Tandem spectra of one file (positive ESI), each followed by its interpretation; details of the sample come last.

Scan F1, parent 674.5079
    117.091 100.0 <C6H13O2+>
    227.128 39.3 <C12H19O4+>
    175.133 38.1 <C9H19O3+>
    125.096 18.4
    189.112 16.7 <C9H17O4+>
    115.076 15.2 <C6H11O2+>
    233.175 15.2 <C12H25O4+>
    97.102 11.3 <C7H13+>
    107.086 10.9 <C8H11+>
    89.060 9.9 <C4H9O2+>
    163.112 8.9 <C11H15O+>
    81.071 8.2 <C6H9+>
    453.248 8.1
    118.095 7.9
    99.081 7.6 <C6H11O+>
    95.086 7.6 <C7H11+>
    109.101 7.4 <C8H13+>
    133.086 7.1
[M+NH4]+ of C33H68O12; best candidate, uncertain: PPG (11), CC(O)COC(C)COC(C)COC(C)COC(C)COC(C)COC(C)COC(C)COC(C)COC(C)COC(C)CO. A better scan would help confirm this. Confidence 0.56. Eluted at 287 s.
Structure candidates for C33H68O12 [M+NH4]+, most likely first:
- PPG (11), CC(O)COC(C)COC(C)COC(C)COC(C)COC(C)COC(C)COC(C)COC(C)COC(C)COC(C)CO (0.56)
- something else (0.44)

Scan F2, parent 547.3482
    125.096 100.0
    189.112 77.7 <C9H17O4+>
    97.102 67.3 <C7H13+>
    387.237 51.2 <C20H35O7+ (C8H16O3 lost)>
    547.347 29.8 <precursor>
    369.227 26.9 <C20H33O6+ (C8H18O4 lost)>
    107.086 23.4 <C8H11+>
    359.242 22.1 <C19H35O6+ (C9H16O4 lost)>
    245.138 22.1 <C12H21O5+>
    227.127 21.9 <C12H19O4+>
    143.107 21.8 <C8H15O2+>
    83.086 19.6 <C6H11+>
    217.143 16.6 <C11H21O4+>
    79.055 14.3 <C6H7+>
    388.241 13.8
    529.337 12.9 <C28H49O9+ (H2O lost)>
    171.101 12.5 <C9H15O3+>
    153.091 11.8 <C9H13O2+>
Likely formula C28H50O10 ([M+H]+, ion C28H51O10+). Confidence 0.85. Eluted at 283 s.

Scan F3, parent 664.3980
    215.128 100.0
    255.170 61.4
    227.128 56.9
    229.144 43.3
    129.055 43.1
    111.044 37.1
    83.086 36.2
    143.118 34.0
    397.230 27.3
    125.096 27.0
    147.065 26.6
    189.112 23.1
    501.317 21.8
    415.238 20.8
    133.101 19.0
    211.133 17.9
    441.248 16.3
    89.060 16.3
By mass alone: 129.055 C6H9O3+, 111.044 C6H7O2+, 89.060 C4H9O2+, 83.086 C6H11+. No confident formula. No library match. Eluted at 284 s.

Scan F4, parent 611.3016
    611.302 100.0 <precursor>
    423.198 19.6 <C20H32NaO8+ (C9H16O4 lost)>
    211.094 17.1 <C9H16NaO4+>
    437.214 10.7 <C21H34NaO8+ (C8H14O4 lost)>
    227.127 9.6 <C12H19O4+>
    125.096 8.1
    197.078 8.1 <C8H14NaO4+>
    424.202 4.9
    189.112 4.7 <C9H17O4+>
    97.102 4.5 <C7H13+>
    213.115 4.2
    83.086 4.1 <C6H11+>
    107.086 3.2 <C8H11+>
    438.218 2.7
    381.236 2.5
    89.060 2.2 <C4H9O2+>
    212.098 2.2
    175.099 2.2
Ion formula probably C29H48NaO12+. Eluted at 286 s.

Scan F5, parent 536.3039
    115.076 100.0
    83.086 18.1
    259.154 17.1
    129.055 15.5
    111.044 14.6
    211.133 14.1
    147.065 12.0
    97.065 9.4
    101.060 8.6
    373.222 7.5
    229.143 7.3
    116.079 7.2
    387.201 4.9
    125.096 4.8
Candidate ion formulas, none certain: C29H46NO6S+ (score 0.58, explains 88%); C25H46NO11+ (score 0.12, explains 93%). Assuming C29H46NO6S+: assigned ions: 387.201 C23H31O3S+, 259.154 C13H23O5+, 229.143 C12H21O4+, 211.133 C12H19O3+, 147.065 C6H11O4+, 129.055 C6H9O3+, 115.076 C6H11O2+, 111.044 C6H7O2+, 101.060 C5H9O2+, 97.065 C6H9O+, 83.086 C6H11+. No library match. Eluted at 290 s.

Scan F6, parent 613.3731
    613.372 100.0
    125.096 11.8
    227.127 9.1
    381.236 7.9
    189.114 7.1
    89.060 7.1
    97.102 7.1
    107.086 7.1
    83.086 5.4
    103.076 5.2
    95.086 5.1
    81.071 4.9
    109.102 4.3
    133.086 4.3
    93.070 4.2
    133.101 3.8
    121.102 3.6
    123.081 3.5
By mass alone: 121.102 C9H13+, 109.102 C8H13+, 107.086 C8H11+, 103.076 C5H11O2+, 97.102 C7H13+, 95.086 C7H11+, 93.070 C7H9+, 89.060 C4H9O2+, 83.086 C6H11+, 81.071 C6H9+. No confident formula. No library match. Eluted at 287 s.

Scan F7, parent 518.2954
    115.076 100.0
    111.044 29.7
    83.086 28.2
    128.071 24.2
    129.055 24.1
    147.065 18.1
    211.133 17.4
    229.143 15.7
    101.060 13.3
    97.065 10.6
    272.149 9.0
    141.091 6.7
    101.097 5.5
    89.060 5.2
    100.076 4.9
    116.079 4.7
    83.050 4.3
Candidate ion formulas, none certain: C25H44NO10+ (score 0.87, explains 97%). Assuming C25H44NO10+: fragment formulas: 272.149 C13H22NO5+, 229.143 C12H21O4+, 211.133 C12H19O3+, 147.065 C6H11O4+, 141.091 C8H13O2+, 129.055 C6H9O3+, 128.071 C6H10NO2+, 115.076 C6H11O2+, 111.044 C6H7O2+, 101.097 C6H13O+, 101.060 C5H9O2+, 100.076 C5H10NO+, 97.065 C6H9O+, 89.060 C4H9O2+, 83.086 C6H11+, 83.050 C5H7O+. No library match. Eluted at 287 s.

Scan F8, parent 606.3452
    227.128 100.0 <C12H19O4+>
    401.217 51.4 <C20H33O8+>
    189.112 51.3 <C9H17O4+>
    125.096 46.8
    213.112 44.1 <C11H17O4+>
    383.206 40.2 <C20H31O7+>
    97.102 29.8 <C7H13+>
    83.086 27.3 <C6H11+>
    415.232 24.3 <C21H35O8+ (C8H17NO4 lost)>
    553.300 21.7 <C29H45O10+ (2 H2O + NH3 lost)>
    397.222 21.3 <C21H33O7+>
    175.096 20.6 <C8H15O4+>
    571.310 18.5 <C29H47O11+ (H2O + NH3 lost)>
    153.091 15.9 <C9H13O2+>
    171.101 15.0 <C9H15O3+>
    228.131 13.8
    245.138 13.7 <C12H21O5+>
    157.086 13.4 <C8H13O3+>
Ion formula probably C29H52NO12+. Eluted at 286 s.

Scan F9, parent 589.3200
    227.128 100.0 <C12H19O4+>
    125.096 56.8
    189.112 53.8 <C9H17O4+>
    97.102 35.4 <C7H13+>
    401.217 33.8 <C20H33O8+ (C9H16O4 lost)>
    213.112 32.3 <C11H17O4+>
    383.206 28.2 <C20H31O7+>
    83.086 26.0 <C6H11+>
    245.138 23.2 <C12H21O5+>
    175.097 20.1 <C8H15O4+>
    153.091 17.9 <C9H13O2+>
    397.222 15.6 <C21H33O7+ (C8H16O5 lost)>
    415.232 15.5 <C21H35O8+ (C8H14O4 lost)>
    107.086 15.0 <C8H11+>
    553.300 14.3 <C29H45O10+ (2 H2O lost)>
    111.081 13.6 <C7H11O+>
    171.102 12.5 <C9H15O3+>
    399.238 11.6 <C21H35O7+ (C8H14O5 lost)>
Ion formula probably C29H49O12+. Eluted at 288 s.

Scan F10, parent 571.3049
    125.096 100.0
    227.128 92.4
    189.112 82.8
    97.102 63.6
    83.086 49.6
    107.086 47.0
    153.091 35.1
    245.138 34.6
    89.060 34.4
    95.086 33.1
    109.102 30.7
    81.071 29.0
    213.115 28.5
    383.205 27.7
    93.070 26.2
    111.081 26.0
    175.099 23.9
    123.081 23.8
By mass alone: 111.081 C7H11O+, 109.102 C8H13+, 107.086 C8H11+, 97.102 C7H13+, 95.086 C7H11+, 93.070 C7H9+, 89.060 C4H9O2+, 83.086 C6H11+, 81.071 C6H9+. Candidate ion formulas, none certain: C28H47N2O8S+ (score 0.30, explains 100%). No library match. Eluted at 288 s.

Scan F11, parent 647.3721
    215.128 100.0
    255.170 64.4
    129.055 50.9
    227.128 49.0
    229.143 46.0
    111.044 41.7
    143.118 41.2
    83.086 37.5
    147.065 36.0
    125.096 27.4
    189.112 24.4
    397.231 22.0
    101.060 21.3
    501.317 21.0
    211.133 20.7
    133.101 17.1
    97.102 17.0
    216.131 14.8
By mass alone: 143.118 C7H15N2O+, 129.055 C6H9O3+, 111.044 C6H7O2+, 101.060 C5H9O2+, 97.102 C7H13+, 83.086 C6H11+. Candidate ion formulas, none certain: C35H55N2O7S+ (score 0.09, explains 97%). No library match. Eluted at 285 s.

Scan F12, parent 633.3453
    227.128 100.0 <C12H19O4+>
    189.112 68.5 <C9H17O4+>
    125.096 67.6
    97.102 39.2 <C7H13+>
    109.102 24.1 <C8H13+>
    445.244 23.8 <C22H37O9+ (C9H16O4 lost)>
    427.233 20.6 <C22H35O8+>
    173.117 18.0 <C9H17O3+>
    83.086 16.7 <C6H11+>
    415.232 16.6 <C21H35O8+>
    171.102 16.6 <C9H15O3+>
    397.223 16.3 <C21H33O7+>
    107.086 16.1 <C8H11+>
    245.138 14.3 <C12H21O5+>
    569.332 14.1 <C30H49O10+ (CH2O2 + H2O lost)>
    399.238 13.9 <C21H35O7+>
    89.060 13.3 <C4H9O2+>
    228.131 12.3
Ion formula probably C31H53O13+. This ion alone may not settle the call. Confidence 0.53. Eluted at 283 s.

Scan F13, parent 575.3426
    189.112 100.0 <C9H17O4+>
    125.096 96.5
    227.128 92.9 <C12H19O4+>
    97.102 63.5 <C7H13+>
    387.237 53.2 <C20H35O7+ (C9H16O4 lost)>
    369.227 44.2 <C20H33O6+>
    415.232 29.2 <C21H35O8+ (C8H16O3 lost)>
    171.101 26.0 <C9H15O3+>
    539.321 23.8 <C29H47O9+ (2 H2O lost)>
    245.138 22.8 <C12H21O5+>
    107.086 18.6 <C8H11+>
    83.086 17.2 <C6H11+>
    557.332 16.7 <C29H49O10+ (H2O lost)>
    153.091 16.1 <C9H13O2+>
    388.241 14.4
    397.222 13.1 <C21H33O7+ (C8H18O4 lost)>
    228.131 12.5
    143.107 12.2 <C8H15O2+>
Ion formula probably C29H51O11+. Eluted at 289 s.

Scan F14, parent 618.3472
    227.128 100.0 <C12H19O4+>
    413.217 50.6 <C21H33O8+>
    189.112 45.2 <C9H17O4+>
    583.311 41.3 <C30H47O11+ (H2O + NH3 lost)>
    123.081 40.4
    125.096 40.1
    397.222 28.3 <C21H33O7+>
    97.102 25.2 <C7H13+>
    153.091 20.2 <C9H13O2+>
    584.315 16.9
    83.086 16.8 <C6H11+>
    228.131 14.5
    95.086 13.9 <C7H11+>
    81.070 13.8 <C6H9+>
    187.096 13.5 <C9H15O4+>
    171.102 12.7 <C9H15O3+>
    141.091 12.5 <C8H13O2+>
    414.220 11.8
Ion formula probably C30H52NO12+. This ion alone may not settle the call. Confidence 0.67. Eluted at 289 s.

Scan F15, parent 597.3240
    597.326 100.0 <precursor>
    409.219 22.0 <C20H34NaO7+ (C9H16O4 lost)>
    211.094 13.4 <C9H16NaO4+>
    227.128 10.4 <C12H19O4+>
    125.096 9.6
    437.214 8.9 <C21H34NaO8+ (C8H16O3 lost)>
    97.102 6.5 <C7H13+>
    183.099 5.5 <C8H16NaO3+>
    189.112 5.5 <C9H17O4+>
    410.223 5.5
    107.086 3.5 <C8H11+>
    83.086 2.8 <C6H11+>
    438.218 2.7
    249.109 2.4 <C12H18NaO4+>
    89.060 2.0 <C4H9O2+>
    81.070 1.9 <C6H9+>
    387.237 1.9
    383.167 1.6 <C17H28NaO8+>
Ion formula probably C29H50NaO11+. Eluted at 290 s.

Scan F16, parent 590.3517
    227.128 100.0 <C12H19O4+>
    189.112 77.6 <C9H17O4+>
    125.096 72.9
    123.081 49.1
    97.102 46.0 <C7H13+>
    555.316 35.0 <C29H47O10+ (H2O + NH3 lost)>
    413.216 34.1 <C21H33O8+ (C8H19NO3 lost)>
    369.227 32.7 <C20H33O6+>
    83.086 32.3 <C6H11+>
    245.138 25.3 <C12H21O5+>
    81.070 25.2 <C6H9+>
    95.086 23.8 <C7H11+>
    107.086 23.1 <C8H11+>
    213.112 18.7 <C11H17O4+>
    385.222 18.5 <C20H33O7+>
    151.075 18.1 <C9H11O2+>
    137.060 17.8 <C8H9O2+>
    153.091 16.9 <C9H13O2+>
Ion formula probably C29H52NO11+. This ion alone may not settle the call. Confidence 0.55. Eluted at 283 s.

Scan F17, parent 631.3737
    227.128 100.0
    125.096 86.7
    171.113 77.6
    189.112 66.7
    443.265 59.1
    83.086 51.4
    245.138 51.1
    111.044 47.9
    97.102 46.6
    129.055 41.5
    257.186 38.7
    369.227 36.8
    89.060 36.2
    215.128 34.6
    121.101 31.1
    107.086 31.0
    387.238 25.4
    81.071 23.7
By mass alone: 171.113 C8H15N2O2+, 129.055 C6H9O3+, 121.101 C9H13+, 111.044 C6H7O2+, 107.086 C8H11+, 97.102 C7H13+, 89.060 C4H9O2+, 83.086 C6H11+, 81.071 C6H9+. No confident formula. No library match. Eluted at 288 s.

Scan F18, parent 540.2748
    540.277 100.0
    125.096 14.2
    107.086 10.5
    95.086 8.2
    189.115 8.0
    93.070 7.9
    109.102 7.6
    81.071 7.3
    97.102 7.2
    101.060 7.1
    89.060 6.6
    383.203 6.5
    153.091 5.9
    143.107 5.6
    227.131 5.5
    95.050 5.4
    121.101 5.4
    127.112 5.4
By mass alone: 143.107 C8H15O2+, 127.112 C8H15O+, 121.101 C9H13+, 109.102 C8H13+, 107.086 C8H11+, 101.060 C5H9O2+, 97.102 C7H13+, 95.086 C7H11+, 95.050 C6H7O+, 93.070 C7H9+, 89.060 C4H9O2+, 81.071 C6H9+. No confident formula. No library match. Eluted at 287 s.

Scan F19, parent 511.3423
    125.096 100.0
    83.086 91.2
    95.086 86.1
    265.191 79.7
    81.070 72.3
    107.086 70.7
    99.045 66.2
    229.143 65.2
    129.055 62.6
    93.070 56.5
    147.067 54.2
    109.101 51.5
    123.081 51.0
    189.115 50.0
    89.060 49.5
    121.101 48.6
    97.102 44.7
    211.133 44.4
By mass alone: 129.055 C6H9O3+, 121.101 C9H13+, 109.101 C8H13+, 107.086 C8H11+, 99.045 C5H7O2+, 97.102 C7H13+, 95.086 C7H11+, 93.070 C7H9+, 89.060 C4H9O2+, 83.086 C6H11+, 81.070 C6H9+. No confident formula. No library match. Eluted at 283 s.

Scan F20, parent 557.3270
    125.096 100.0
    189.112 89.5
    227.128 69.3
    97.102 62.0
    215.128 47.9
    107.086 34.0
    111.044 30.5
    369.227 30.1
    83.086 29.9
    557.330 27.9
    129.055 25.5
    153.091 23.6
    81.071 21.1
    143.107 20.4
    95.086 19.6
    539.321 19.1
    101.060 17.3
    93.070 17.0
By mass alone: 143.107 C8H15O2+, 129.055 C6H9O3+, 111.044 C6H7O2+, 107.086 C8H11+, 101.060 C5H9O2+, 97.102 C7H13+, 95.086 C7H11+, 93.070 C7H9+, 83.086 C6H11+, 81.071 C6H9+. No confident formula. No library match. Eluted at 290 s.

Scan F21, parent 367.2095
    367.208 100.0 <precursor>
    95.086 35.2 <C7H11+>
    81.071 23.7 <C6H9+>
    107.086 21.8 <C8H11+>
    109.102 21.2 <C8H13+>
    93.070 20.4 <C7H9+>
    89.060 19.2 <C4H9O2+>
    121.101 16.5 <C9H13+>
    99.045 16.0 <C5H7O2+>
    125.096 15.9
    83.086 15.0 <C6H11+>
    133.101 14.1
    123.081 14.0
    119.086 13.9 <C9H11+>
    97.065 13.8 <C6H9O+>
    149.096 13.6 <C10H13O+>
    135.117 12.3 <C10H15+>
    95.050 12.2 <C6H7O+>
Ion formula probably C18H32NaO6+. A better scan would help confirm this. Confidence 0.73. Eluted at 286 s.

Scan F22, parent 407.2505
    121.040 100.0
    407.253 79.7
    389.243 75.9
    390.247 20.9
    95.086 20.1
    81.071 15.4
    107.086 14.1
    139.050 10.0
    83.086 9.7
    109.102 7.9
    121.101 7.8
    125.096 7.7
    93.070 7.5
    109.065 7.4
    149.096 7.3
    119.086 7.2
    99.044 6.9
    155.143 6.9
By mass alone: 155.143 C10H19O+, 139.050 C6H7N2O2+, 121.101 C9H13+, 119.086 C9H11+, 109.102 C8H13+, 109.065 C7H9O+, 107.086 C8H11+, 99.044 C5H7O2+, 95.086 C7H11+, 93.070 C7H9+, 83.086 C6H11+, 81.071 C6H9+. No confident formula. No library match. Eluted at 285 s.

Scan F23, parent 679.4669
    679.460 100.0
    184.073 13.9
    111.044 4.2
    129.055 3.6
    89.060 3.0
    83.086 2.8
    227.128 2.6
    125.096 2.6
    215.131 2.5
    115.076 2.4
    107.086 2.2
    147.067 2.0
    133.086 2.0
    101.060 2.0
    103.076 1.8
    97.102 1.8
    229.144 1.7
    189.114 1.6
By mass alone: 129.055 C6H9O3+, 115.076 C6H11O2+, 111.044 C6H7O2+, 107.086 C8H11+, 103.076 C5H11O2+, 101.060 C5H9O2+, 97.102 C7H13+, 89.060 C4H9O2+, 83.086 C6H11+. No confident formula. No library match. Eluted at 288 s.

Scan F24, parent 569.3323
    569.331 100.0 <precursor>
    125.096 19.4
    409.220 17.5 <C20H34NaO7+ (C8H16O3 lost)>
    381.225 14.5 <C19H34NaO6+ (C9H16O4 lost)>
    101.060 13.6 <C5H9O2+>
    227.127 12.6 <C12H19O4+>
    107.086 11.3 <C8H11+>
    97.102 11.3 <C7H13+>
    181.122 9.8 <C11H17O2+>
    89.060 9.6 <C4H9O2+>
    183.100 7.7 <C8H16NaO3+>
    81.070 7.4 <C6H9+>
    95.086 7.3 <C7H11+>
    103.076 7.3 <C5H11O2+>
    189.114 7.2
    83.086 6.9 <C6H11+>
    211.094 6.3 <C9H16NaO4+>
    109.102 6.2 <C8H13+>
Ion formula probably C28H50NaO10+. Eluted at 282 s.

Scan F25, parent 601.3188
    227.128 100.0 <C12H19O4+>
    125.096 57.9
    189.112 51.9 <C9H17O4+>
    128.071 51.7
    123.081 48.1
    97.102 37.8 <C7H13+>
    413.217 36.7 <C21H33O8+ (C9H16O4 lost)>
    83.086 26.8 <C6H11+>
    111.044 26.6 <C6H7O2+>
    583.310 26.5 <C30H47O11+ (H2O lost)>
    397.222 24.9 <C21H33O7+>
    153.091 24.6 <C9H13O2+>
    95.086 23.4 <C7H11+>
    81.071 22.9 <C6H9+>
    107.086 18.6 <C8H11+>
    100.076 17.2
    129.055 15.8 <C6H9O3+>
    141.091 14.4 <C8H13O2+>
Ion formula probably C30H49O12+. A better scan would help confirm this. Confidence 0.68. Eluted at 290 s.

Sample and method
Listed for the study as a whole: Homo sapiens, environmental samples
Mass spectrometer: Orbitrap (Q-Exactive)
Study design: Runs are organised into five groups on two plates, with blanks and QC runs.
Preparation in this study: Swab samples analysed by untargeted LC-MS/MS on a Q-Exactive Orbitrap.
Sample: material: swab
Repository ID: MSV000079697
